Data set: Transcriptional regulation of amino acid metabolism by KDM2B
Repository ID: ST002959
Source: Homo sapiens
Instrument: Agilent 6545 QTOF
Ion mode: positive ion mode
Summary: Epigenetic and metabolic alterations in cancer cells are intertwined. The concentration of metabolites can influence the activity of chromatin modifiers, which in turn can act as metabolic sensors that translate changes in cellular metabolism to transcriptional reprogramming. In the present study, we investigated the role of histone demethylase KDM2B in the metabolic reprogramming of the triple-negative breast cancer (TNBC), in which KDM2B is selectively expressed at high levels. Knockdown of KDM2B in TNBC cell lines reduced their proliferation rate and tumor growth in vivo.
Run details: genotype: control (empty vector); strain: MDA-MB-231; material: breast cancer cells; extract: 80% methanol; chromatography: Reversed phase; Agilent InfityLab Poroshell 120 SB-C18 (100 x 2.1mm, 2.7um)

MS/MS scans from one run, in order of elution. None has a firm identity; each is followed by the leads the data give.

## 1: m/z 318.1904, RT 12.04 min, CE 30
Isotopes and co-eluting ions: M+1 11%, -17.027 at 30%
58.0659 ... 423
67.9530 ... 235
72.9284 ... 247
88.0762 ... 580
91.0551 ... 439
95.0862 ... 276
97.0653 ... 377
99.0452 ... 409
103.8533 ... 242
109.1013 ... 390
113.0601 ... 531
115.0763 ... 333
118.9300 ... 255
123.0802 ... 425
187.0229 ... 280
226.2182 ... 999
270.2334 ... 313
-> Best ion formula, uncertain: C15H28NO6+. A better scan would help confirm this.
Peaks: m/z 123.0802 C8H11O+ | m/z 115.0763 C6H11O2+ | m/z 113.0601 C6H9O2+ | m/z 109.1013 C8H13+ | m/z 99.0452 C5H7O2+ | m/z 97.0653 C6H9O+ | m/z 95.0862 C7H11+ | m/z 91.0551 C7H7+ | m/z 88.0762 C4H10NO+ | m/z 58.0659 C3H8N+

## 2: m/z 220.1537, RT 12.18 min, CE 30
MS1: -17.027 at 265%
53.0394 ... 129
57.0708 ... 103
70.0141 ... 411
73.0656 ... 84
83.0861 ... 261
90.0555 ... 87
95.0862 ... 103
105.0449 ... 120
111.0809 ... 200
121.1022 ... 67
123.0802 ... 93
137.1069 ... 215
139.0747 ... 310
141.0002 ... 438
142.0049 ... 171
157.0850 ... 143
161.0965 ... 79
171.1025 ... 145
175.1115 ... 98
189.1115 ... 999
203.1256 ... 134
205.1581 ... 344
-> Ion C10H22NO4+, likely [M+NH4]+ of C10H18O4; structure open.

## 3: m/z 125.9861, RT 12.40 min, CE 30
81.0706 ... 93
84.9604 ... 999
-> Likely inorganic or metal-containing ion.

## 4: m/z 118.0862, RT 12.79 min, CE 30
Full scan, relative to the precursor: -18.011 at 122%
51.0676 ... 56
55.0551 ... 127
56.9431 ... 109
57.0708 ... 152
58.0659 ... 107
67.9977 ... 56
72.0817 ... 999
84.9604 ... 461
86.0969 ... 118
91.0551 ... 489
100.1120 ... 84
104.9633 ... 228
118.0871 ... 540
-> The ion is C5H12NO2+.

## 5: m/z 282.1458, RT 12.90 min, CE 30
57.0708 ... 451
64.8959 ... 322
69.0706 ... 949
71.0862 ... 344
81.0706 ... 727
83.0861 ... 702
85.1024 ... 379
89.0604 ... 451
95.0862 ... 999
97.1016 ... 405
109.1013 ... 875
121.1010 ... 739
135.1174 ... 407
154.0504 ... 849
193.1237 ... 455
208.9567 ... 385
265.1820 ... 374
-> Ion C13H25KNO3+, likely [M+K]+ of C13H25NO3; structure open. This ion alone may not settle the call.
Peaks: m/z 193.1237 C12H17O2+ (CH8KNO lost) | m/z 135.1174 C10H15+ | m/z 121.1010 C9H13+ | m/z 109.1013 C8H13+ | m/z 97.1016 C7H13+ | m/z 95.0862 C7H11+ | m/z 85.1024 C6H13+ | m/z 83.0861 C6H11+ | m/z 81.0706 C6H9+ | m/z 71.0862 C5H11+ | m/z 69.0706 C5H9+ | m/z 57.0708 C4H9+

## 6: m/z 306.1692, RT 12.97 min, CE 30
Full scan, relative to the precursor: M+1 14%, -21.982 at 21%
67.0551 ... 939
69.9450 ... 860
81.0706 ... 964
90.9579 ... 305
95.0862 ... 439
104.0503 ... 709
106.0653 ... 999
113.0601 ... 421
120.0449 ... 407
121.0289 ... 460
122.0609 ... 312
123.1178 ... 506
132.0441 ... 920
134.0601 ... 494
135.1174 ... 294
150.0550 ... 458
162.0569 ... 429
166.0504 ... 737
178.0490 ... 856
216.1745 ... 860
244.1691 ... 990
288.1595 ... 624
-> Ion C17H24NO4+, likely [M+H]+ of C17H23NO4; structure open.
Peaks: m/z 288.1595 C17H22NO3+ (H2O lost) | m/z 216.1745 C15H22N+ (C2H2O4 lost) | m/z 166.0504 C8H8NO3+ | m/z 150.0550 C8H8NO2+ | m/z 135.1174 C10H15+ | m/z 134.0601 C8H8NO+ | m/z 132.0441 C8H6NO+ | m/z 123.1178 C9H15+ | m/z 122.0609 C7H8NO+ | m/z 121.0289 C7H5O2+ | m/z 120.0449 C7H6NO+ | m/z 113.0601 C6H9O2+ | m/z 106.0653 C7H8N+ | m/z 104.0503 C7H6N+ | m/z 95.0862 C7H11+ | m/z 81.0706 C6H9+ | m/z 67.0551 C5H7+

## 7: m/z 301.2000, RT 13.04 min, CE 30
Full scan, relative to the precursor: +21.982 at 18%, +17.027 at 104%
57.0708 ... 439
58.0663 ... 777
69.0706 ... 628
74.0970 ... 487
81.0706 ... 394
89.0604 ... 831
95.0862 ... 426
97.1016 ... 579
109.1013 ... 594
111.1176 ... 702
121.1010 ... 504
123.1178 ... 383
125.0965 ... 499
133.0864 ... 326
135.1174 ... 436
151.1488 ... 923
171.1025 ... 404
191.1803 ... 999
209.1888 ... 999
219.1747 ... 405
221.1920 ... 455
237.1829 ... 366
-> Ion C16H29O5+, likely [M+H]+ of C16H28O5; structure open.
Peaks: m/z 219.1747 C15H23O+ (CH6O4 lost) | m/z 191.1803 C14H23+ | m/z 171.1025 C9H15O3+ | m/z 151.1488 C11H19+ | m/z 135.1174 C10H15+ | m/z 133.0864 C6H13O3+ | m/z 125.0965 C8H13O+ | m/z 123.1178 C9H15+ | m/z 121.1010 C9H13+ | m/z 111.1176 C8H15+ | m/z 109.1013 C8H13+ | m/z 97.1016 C7H13+ | m/z 95.0862 C7H11+ | m/z 89.0604 C4H9O2+ | m/z 81.0706 C6H9+ | m/z 69.0706 C5H9+ | m/z 57.0708 C4H9+

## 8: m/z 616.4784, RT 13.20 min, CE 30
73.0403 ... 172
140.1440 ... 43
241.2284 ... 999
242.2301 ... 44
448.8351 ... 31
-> Small ions: 73.0403 C2H5N2O+. Tentative formulas, best first: C35H62N5O4+ (72% of fragment height). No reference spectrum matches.

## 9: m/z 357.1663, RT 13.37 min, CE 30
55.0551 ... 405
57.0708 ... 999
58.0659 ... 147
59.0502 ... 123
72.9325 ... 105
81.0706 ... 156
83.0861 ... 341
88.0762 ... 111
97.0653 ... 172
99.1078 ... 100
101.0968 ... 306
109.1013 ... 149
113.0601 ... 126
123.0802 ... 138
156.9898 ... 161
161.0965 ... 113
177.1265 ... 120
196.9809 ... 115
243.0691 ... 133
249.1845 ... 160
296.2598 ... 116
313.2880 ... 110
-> Best ion formula, uncertain: C19H26NaO5+.
Peaks: m/z 177.1265 C10H18NaO+ | m/z 161.0965 C11H13O+ | m/z 123.0802 C8H11O+ | m/z 113.0601 C6H9O2+ | m/z 109.1013 C8H13+ | m/z 101.0968 C6H13O+ | m/z 97.0653 C6H9O+ | m/z 83.0861 C6H11+ | m/z 81.0706 C6H9+ | m/z 59.0502 C3H7O+ | m/z 57.0708 C4H9+ | m/z 55.0551 C4H7+

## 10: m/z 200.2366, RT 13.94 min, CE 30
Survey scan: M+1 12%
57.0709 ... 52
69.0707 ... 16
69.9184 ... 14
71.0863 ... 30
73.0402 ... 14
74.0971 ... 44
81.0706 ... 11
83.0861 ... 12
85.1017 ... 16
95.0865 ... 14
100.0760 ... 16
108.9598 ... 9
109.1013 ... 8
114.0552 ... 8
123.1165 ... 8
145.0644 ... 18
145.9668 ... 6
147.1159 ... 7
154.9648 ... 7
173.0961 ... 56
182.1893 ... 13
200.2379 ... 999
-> The ion is C13H30N+.

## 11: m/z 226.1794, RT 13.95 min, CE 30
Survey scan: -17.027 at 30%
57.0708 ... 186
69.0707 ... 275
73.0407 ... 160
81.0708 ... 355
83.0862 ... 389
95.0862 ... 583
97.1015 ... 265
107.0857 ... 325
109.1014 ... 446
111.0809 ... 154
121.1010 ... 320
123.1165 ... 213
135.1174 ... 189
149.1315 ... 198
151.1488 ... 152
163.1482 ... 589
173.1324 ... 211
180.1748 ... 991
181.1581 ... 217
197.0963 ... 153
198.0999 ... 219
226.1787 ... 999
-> Losses from the precursor: CH3NO to 181.1581, CH2O2 to 180.1748, C2H5NO2 to 151.1488, C3H9NO2 to 135.1174. Tentative formulas, best first: C13H24NO2+ (58% of fragment height). If right, neutral C13H23NO2, [M+H]+. If C13H24NO2+: assigned ions: 180.1748 C12H22N+, 173.1324 C13H17+, 163.1482 C12H19+, 151.1488 C11H19+, 135.1174 C10H15+, 123.1165 C9H15+, 121.1010 C9H13+, 111.0809 C7H11O+, 109.1014 C8H13+, 107.0857 C8H11+, 97.1015 C7H13+, 95.0862 C7H11+, 83.0862 C6H11+, 81.0708 C6H9+, 69.0707 C5H9+, 57.0708 C4H9+. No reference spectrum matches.

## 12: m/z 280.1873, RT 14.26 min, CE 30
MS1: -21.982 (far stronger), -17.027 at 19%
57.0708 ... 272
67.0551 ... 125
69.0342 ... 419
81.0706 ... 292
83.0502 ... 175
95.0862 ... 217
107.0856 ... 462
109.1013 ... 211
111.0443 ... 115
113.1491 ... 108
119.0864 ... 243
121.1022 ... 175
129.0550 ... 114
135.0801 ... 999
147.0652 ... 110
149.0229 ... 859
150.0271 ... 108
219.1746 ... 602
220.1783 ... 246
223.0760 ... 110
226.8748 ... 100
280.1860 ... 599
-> Small ions: 129.0550 C6H9O3+, 109.1013 C8H13+, 95.0862 C7H11+, 81.0706 C6H9+, 69.0342 C4H5O+. No formula scored well. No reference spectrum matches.

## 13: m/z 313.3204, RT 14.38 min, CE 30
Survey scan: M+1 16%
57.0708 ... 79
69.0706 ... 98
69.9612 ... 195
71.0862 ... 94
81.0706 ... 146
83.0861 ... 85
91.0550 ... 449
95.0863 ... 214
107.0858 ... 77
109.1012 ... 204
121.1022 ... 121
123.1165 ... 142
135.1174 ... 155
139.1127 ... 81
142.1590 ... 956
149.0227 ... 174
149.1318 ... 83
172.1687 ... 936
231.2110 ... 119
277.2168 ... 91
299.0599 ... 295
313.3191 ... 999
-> Small ions: 142.1590 C9H20N+, 109.1012 C8H13+, 107.0858 C8H11+, 95.0863 C7H11+, 91.0550 C7H7+, 83.0861 C6H11+, 81.0706 C6H9+, 71.0862 C5H11+, 69.0706 C5H9+. Possible markers: 91.0550 (benzyl or tropylium). No formula scored well. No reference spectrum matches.

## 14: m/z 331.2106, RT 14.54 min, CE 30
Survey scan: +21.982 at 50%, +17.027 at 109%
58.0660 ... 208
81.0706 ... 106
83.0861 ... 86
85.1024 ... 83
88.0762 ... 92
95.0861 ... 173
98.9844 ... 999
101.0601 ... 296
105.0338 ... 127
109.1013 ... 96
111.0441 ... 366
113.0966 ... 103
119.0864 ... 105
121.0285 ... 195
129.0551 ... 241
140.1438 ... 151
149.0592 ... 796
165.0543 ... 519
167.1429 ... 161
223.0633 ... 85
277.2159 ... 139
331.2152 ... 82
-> Best ion formula, uncertain: C17H31O6+. The call may need more than this one scan.
Peaks: m/z 331.2152 C17H31O6+ precursor | m/z 167.1429 C11H19O+ | m/z 165.0543 C9H9O3+ | m/z 149.0592 C9H9O2+ | m/z 129.0551 C6H9O3+ | m/z 121.0285 C7H5O2+ | m/z 119.0864 C9H11+ | m/z 113.0966 C7H13O+ | m/z 111.0441 C6H7O2+ | m/z 109.1013 C8H13+ | m/z 105.0338 C7H5O+ | m/z 101.0601 C5H9O2+ | m/z 95.0861 C7H11+ | m/z 85.1024 C6H13+ | m/z 83.0861 C6H11+ | m/z 81.0706 C6H9+

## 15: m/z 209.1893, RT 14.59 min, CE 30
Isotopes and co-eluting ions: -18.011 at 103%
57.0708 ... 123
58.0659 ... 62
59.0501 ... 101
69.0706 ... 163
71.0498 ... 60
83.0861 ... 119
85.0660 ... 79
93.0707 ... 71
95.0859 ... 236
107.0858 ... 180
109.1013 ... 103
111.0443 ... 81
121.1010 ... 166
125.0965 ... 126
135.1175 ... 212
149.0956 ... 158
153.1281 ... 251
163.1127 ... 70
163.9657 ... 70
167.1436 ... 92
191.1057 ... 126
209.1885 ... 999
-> Losses from the precursor: C3H6 to 167.1436, C4H8 to 153.1281. Small ions: 167.1436 C11H19O+, 153.1281 C10H17O+, 135.1175 C10H15+, 125.0965 C8H13O+, 109.1013 C8H13+, 107.0858 C8H11+, 95.0859 C7H11+, 93.0707 C7H9+, 83.0861 C6H11+, 71.0498 C4H7O+, 69.0706 C5H9+. No formula scored well. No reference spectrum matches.

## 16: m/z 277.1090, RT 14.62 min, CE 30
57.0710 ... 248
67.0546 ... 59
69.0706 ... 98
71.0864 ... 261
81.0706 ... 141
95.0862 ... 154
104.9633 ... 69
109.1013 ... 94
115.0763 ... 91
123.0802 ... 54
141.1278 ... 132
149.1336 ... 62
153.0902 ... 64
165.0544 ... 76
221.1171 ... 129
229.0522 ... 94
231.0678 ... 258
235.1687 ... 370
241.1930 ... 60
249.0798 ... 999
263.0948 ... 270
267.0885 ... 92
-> Losses from the precursor: C2H4 to 249.0798, C2H6O to 231.0678. Small ions: 141.1278 C9H17O+, 109.1013 C8H13+, 95.0862 C7H11+, 81.0706 C6H9+, 69.0706 C5H9+, 67.0546 C5H7+. No formula scored well. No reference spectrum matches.

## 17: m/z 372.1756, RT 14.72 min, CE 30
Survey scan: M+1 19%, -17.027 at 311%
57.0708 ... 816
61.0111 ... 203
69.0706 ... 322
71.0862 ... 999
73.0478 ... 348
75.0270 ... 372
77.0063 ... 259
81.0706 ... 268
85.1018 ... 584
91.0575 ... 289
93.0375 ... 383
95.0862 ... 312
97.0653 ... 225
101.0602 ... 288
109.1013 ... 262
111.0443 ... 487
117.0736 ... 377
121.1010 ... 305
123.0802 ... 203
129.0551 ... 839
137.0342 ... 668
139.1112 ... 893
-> Small ions: 129.0551 C6H9O3+, 111.0443 C6H7O2+, 109.1013 C8H13+, 101.0602 C5H9O2+, 97.0653 C6H9O+, 95.0862 C7H11+, 85.1018 C6H13+, 81.0706 C6H9+, 71.0862 C5H11+, 69.0706 C5H9+. Tentative formulas, best first: C16H26N3O7+ (57% of fragment height). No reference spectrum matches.

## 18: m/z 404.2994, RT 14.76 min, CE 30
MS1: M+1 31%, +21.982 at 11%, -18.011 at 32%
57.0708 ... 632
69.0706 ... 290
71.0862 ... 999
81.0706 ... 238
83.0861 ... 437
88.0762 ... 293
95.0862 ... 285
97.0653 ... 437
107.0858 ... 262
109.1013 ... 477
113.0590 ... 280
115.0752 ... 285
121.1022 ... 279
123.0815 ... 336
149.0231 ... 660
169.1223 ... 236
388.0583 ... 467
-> Best ion formula, uncertain: C21H42NO6+.
Peaks: m/z 169.1223 C10H17O2+ | m/z 149.0231 C8H5O3+ | m/z 123.0815 C8H11O+ | m/z 121.1022 C9H13+ | m/z 115.0752 C6H11O2+ | m/z 109.1013 C8H13+ | m/z 107.0858 C8H11+ | m/z 97.0653 C6H9O+ | m/z 95.0862 C7H11+ | m/z 88.0762 C4H10NO+ | m/z 83.0861 C6H11+ | m/z 81.0706 C6H9+ | m/z 71.0862 C5H11+ | m/z 69.0706 C5H9+ | m/z 57.0708 C4H9+

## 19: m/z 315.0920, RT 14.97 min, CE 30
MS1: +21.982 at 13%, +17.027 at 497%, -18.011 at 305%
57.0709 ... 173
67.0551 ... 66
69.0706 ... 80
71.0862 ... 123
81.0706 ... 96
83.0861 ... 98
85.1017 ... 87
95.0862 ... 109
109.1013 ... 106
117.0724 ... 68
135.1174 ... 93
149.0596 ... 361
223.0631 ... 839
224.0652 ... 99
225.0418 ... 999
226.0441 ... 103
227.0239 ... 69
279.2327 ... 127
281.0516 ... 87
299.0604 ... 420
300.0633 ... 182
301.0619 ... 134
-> Likely siloxane background ion. A better scan would help confirm this.

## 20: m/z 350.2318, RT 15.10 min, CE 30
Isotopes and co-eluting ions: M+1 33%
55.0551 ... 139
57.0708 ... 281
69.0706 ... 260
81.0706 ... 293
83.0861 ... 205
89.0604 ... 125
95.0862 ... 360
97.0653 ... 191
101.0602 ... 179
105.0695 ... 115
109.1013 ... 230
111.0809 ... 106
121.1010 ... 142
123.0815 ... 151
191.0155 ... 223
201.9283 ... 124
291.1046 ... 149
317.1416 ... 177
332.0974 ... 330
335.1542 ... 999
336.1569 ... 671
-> Best ion formula, uncertain: C20H32NO4+.
Peaks: m/z 123.0815 C8H11O+ | m/z 121.1010 C9H13+ | m/z 111.0809 C7H11O+ | m/z 109.1013 C8H13+ | m/z 105.0695 C8H9+ | m/z 101.0602 C5H9O2+ | m/z 97.0653 C6H9O+ | m/z 95.0862 C7H11+ | m/z 83.0861 C6H11+ | m/z 81.0706 C6H9+ | m/z 69.0706 C5H9+ | m/z 57.0708 C4H9+ | m/z 55.0551 C4H7+
Structure candidates for C20H28O4 [M+NH4]+, most likely first: Ebracteolatanolide A, CC1=C2C(OC1=O)C(O)C1C3(C)CCCC(C)(C)C3CCC13OC23 (11%) | CC1=C(CCC2=CC(=O)OC2O)C2(C)CCCC(C)(C)C2CC1=O (9%) | not listed (80%)

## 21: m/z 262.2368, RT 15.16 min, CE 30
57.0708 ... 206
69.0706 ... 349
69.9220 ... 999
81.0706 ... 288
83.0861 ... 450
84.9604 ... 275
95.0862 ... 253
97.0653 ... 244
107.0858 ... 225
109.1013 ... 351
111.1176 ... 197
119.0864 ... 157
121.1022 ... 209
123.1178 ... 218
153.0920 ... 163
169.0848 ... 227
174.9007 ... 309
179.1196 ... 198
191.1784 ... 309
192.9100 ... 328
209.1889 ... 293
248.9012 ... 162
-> The ion is C14H32NO3+. A better scan would help confirm this.

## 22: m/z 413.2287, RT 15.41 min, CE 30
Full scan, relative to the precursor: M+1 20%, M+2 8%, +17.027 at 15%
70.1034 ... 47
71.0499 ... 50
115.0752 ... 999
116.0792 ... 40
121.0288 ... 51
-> Small ions: 71.0499 C4H7O+. Tentative formulas, best first: C21H37N2O2S2+ (74% of fragment height); C23H34NaO5+ (64% of fragment height). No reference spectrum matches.
